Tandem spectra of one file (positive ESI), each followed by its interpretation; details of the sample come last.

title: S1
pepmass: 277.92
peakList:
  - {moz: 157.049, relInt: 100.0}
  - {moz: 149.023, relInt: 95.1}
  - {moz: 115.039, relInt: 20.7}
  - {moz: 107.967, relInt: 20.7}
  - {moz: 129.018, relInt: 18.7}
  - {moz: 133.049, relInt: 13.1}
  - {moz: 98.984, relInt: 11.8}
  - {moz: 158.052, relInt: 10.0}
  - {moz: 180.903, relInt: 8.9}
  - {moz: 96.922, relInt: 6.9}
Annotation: Unassigned. Eluted at 4.5 min.

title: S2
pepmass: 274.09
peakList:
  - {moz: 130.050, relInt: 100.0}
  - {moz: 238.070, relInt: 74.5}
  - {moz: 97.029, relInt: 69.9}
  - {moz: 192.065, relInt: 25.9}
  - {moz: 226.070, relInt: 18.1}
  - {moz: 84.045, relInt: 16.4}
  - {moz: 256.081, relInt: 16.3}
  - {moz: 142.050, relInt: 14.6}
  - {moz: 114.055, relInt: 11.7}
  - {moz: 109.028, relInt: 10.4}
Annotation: Fragments with one fitting formula: 142.050 C6H8NO3+, 130.050 C5H8NO3+, 114.055 C5H8NO2+, 109.028 C6H5O2+, 97.029 C5H5O2+, 84.045 C4H6NO+. Eluted at 4.5 min.

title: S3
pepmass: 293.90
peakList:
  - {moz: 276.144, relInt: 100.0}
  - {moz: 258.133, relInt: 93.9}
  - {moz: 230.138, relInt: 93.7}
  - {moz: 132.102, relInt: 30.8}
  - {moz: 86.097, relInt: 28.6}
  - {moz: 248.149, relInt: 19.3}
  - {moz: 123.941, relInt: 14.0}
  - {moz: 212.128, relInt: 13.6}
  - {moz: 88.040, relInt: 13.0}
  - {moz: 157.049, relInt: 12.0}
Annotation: Not annotated. Eluted at 4.5 min.

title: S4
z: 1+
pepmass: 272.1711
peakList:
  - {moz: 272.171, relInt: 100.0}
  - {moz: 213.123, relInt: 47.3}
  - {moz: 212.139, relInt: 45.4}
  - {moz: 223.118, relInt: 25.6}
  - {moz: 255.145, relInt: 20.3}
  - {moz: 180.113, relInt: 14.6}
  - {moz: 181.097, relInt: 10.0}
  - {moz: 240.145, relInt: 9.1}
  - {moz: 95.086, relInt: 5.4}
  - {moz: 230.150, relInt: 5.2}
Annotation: No annotation. Eluted at 4.5 min.

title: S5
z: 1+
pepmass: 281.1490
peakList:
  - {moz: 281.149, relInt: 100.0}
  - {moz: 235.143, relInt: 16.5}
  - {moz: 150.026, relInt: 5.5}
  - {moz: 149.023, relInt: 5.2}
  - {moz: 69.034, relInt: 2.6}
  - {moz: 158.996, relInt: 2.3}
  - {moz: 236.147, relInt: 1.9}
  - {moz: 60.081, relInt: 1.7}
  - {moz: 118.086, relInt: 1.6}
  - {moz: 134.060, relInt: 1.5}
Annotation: Fragments with one fitting formula: 118.086 C5H12NO2+. Eluted at 4.5 min.

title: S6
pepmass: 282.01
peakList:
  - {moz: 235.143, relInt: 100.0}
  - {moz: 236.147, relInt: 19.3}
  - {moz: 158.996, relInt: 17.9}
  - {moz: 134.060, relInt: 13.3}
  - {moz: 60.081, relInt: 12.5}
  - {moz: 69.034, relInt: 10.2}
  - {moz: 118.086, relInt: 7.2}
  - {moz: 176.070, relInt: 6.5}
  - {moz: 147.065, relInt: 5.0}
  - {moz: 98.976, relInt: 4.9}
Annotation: Unassigned. Eluted at 4.5 min.

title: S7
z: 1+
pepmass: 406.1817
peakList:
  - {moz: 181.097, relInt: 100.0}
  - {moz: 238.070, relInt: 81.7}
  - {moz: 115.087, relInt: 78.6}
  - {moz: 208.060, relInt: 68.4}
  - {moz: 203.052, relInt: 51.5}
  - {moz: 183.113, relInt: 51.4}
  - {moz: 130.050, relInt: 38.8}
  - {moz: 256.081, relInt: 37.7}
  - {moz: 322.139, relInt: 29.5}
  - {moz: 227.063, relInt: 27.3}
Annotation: Fragments with one fitting formula: 130.050 C5H8NO3+, 115.087 C5H11N2O+. Eluted at 4.6 min.

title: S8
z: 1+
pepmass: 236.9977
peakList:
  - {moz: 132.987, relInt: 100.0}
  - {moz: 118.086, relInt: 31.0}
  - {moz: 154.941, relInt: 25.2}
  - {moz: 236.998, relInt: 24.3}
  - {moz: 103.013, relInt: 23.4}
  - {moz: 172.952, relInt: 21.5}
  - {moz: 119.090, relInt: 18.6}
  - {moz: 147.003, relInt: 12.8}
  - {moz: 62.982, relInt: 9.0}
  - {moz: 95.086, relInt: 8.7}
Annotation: Unknown. Eluted at 4.6 min.

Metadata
Organism: Aspergillus wentii
Mass spectrometer: Q Exactive
Title: FAC-MS A terreus
